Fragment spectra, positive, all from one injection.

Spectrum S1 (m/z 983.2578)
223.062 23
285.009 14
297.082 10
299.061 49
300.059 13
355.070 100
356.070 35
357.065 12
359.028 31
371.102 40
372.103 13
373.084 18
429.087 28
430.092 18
Likely siloxane background ion. Elutes at 11.9 min.

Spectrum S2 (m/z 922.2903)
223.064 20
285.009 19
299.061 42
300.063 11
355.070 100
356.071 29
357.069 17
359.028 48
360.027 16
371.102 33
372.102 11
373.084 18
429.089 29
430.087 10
Likely siloxane background ion. Elutes at 11.9 min.

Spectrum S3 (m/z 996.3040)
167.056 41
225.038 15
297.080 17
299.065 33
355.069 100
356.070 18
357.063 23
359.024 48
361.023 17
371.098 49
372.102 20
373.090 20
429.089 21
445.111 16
Likely siloxane background ion. This scan alone may not settle the call. Elutes at 12.0 min.

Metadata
MS platform: maXis
Study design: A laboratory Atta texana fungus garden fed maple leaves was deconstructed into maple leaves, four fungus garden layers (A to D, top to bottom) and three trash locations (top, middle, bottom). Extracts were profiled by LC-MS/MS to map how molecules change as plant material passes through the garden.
Run details: method: C18 reversed phase LC, maXis Q-TOF, ESI positive; run type: blank
Title: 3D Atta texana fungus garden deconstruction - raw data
